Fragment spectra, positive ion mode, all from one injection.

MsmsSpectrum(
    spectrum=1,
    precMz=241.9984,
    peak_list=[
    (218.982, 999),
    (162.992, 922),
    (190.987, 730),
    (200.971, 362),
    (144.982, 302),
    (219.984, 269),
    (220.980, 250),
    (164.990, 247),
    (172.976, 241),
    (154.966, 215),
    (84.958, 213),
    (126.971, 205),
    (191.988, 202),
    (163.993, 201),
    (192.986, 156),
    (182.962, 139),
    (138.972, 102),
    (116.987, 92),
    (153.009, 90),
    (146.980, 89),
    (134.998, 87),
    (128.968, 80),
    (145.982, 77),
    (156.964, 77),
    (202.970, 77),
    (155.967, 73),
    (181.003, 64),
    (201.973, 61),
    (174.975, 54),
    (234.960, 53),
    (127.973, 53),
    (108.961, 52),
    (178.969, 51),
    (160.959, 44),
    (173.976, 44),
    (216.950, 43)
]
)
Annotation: Reads as inorganic or metal-containing ion. tR 0.2 min.

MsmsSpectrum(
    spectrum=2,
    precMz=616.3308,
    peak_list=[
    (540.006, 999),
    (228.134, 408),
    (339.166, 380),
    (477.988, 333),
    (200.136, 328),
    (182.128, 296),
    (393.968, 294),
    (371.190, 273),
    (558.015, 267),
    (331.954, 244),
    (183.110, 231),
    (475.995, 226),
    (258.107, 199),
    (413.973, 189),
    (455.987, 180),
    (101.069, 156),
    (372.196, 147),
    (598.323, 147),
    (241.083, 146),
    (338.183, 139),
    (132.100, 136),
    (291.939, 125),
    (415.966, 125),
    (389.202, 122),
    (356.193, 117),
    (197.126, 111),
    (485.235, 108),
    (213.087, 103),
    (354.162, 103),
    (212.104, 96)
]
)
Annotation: Likely formula C26H45N7O10 ([M+H]+, ion C26H46N7O10+). tR 2.6 min.

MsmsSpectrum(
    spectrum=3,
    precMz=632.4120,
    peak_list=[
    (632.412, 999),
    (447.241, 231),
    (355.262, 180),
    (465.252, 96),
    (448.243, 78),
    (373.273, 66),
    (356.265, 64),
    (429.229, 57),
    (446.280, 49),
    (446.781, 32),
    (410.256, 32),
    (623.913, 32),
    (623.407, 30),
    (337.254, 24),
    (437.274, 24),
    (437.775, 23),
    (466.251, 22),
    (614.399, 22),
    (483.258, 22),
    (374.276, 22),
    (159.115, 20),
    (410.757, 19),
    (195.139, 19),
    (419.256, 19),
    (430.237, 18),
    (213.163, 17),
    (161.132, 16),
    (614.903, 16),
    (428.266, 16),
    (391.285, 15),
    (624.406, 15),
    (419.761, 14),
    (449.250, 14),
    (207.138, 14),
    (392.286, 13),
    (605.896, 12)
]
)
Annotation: By mass alone: 161.132 C12H17+, 159.115 C12H15+. No confident formula. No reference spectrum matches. tR 4.9 min.

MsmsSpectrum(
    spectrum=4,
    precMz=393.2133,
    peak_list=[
    (120.080, 999, "C8H10N+"),
    (234.122, 543),
    (175.084, 422, "C10H11N2O+"),
    (130.063, 419, "C9H8N+"),
    (217.097, 234),
    (200.069, 198, "C12H10NO2+"),
    (172.074, 176, "C11H10NO+"),
    (294.110, 119),
    (359.160, 92),
    (279.170, 79),
    (84.080, 77, "C5H10N+"),
    (271.143, 72),
    (235.124, 71),
    (245.085, 67, "C8H13N4O5+"),
    (216.113, 64),
    (121.081, 56),
    (189.101, 56, "C11H13N2O+"),
    (132.097, 48),
    (289.154, 48),
    (86.096, 48, "C5H12N+"),
    (131.067, 47),
    (205.095, 43, "C11H13N2O2+"),
    (313.150, 42, "C18H21N2O3+")
]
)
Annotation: Tentatively Asn-Phe-Leu, CC(C)CC(NC(=O)C(Cc1ccccc1)NC(=O)C(N)CC(N)=O)C(=O)O or a related isomer (C19H28N4O5, [M+H]+). Class: Polypeptides. tR 3.3 min.
Chance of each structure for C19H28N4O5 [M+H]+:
  Asn-Phe-Leu, CC(C)CC(NC(=O)C(Cc1ccccc1)NC(=O)C(N)CC(N)=O)C(=O)O (0.32)
  Asn-Phe-Ile, CCC(C)C(NC(=O)C(Cc1ccccc1)NC(=O)C(N)CC(N)=O)C(=O)O (0.09)
  not listed (0.59)

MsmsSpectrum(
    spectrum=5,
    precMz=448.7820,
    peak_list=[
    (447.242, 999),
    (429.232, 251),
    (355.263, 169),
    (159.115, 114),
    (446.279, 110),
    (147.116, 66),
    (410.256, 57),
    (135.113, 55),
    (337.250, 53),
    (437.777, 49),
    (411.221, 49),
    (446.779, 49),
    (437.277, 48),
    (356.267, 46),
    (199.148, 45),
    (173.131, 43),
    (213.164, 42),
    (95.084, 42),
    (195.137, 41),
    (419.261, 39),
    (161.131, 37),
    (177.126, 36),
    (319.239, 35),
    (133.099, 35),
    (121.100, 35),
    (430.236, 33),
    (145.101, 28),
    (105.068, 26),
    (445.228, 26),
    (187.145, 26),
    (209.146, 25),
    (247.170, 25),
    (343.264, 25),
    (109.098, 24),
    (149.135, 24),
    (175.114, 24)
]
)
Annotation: By mass alone: 159.115 C12H15+, 147.116 C11H15+. No confident formula. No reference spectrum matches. tR 4.9 min.

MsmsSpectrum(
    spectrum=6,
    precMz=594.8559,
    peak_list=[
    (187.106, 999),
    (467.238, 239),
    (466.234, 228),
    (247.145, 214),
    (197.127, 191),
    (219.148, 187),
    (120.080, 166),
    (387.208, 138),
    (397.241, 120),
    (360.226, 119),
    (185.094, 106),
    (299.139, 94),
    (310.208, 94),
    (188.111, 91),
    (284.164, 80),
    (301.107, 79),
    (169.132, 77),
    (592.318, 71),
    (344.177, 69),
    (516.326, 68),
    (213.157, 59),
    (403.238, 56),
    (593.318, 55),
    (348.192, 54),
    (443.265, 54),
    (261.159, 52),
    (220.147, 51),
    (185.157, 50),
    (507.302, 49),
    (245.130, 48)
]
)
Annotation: By mass alone: 169.132 C9H17N2O+, 120.080 C8H10N+. No confident formula. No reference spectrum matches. tR 4.7 min.

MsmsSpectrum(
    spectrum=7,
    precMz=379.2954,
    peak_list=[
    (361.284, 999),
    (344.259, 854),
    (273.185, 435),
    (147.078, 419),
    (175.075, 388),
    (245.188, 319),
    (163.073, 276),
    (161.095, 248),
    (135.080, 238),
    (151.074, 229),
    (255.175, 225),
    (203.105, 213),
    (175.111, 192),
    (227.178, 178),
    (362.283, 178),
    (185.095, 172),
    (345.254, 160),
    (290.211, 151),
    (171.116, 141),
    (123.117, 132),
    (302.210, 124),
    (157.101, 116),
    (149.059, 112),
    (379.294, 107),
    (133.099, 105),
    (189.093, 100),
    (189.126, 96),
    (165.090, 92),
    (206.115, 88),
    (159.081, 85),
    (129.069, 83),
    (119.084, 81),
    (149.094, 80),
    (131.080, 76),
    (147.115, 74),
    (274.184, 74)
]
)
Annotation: By mass alone: 147.115 C11H15+, 135.080 C9H11O+, 133.099 C10H13+, 131.080 C5H11N2O2+, 129.069 C10H9+, 119.084 C9H11+. No confident formula. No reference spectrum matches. tR 4.9 min.

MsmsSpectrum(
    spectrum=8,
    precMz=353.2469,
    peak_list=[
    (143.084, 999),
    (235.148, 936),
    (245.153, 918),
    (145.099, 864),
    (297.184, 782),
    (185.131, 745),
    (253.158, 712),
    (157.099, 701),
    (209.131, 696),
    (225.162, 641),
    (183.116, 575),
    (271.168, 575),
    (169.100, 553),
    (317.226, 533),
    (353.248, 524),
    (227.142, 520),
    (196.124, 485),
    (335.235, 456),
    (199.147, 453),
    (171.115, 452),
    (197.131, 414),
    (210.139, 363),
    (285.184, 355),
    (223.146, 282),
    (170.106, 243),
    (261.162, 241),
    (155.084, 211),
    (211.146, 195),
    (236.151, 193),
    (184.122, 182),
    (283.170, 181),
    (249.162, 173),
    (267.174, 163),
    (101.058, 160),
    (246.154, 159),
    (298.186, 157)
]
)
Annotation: By mass alone: 171.115 C13H15+, 169.100 C13H13+, 157.099 C12H13+, 155.084 C12H11+, 145.099 C11H13+, 143.084 C11H11+. No confident formula. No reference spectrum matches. tR 4.9 min.

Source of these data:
Organism or sample type: Mus musculus
MS platform: maXis
Study design: Untargeted LC-MS/MS metabolomics of mouse samples in a study of e-cigarette vapor exposure.
Method: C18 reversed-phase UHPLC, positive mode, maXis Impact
Extract: methanol
Project: SEED - - E-cig
Tags: E-cig vapor, mouse, untargeted, metabolome
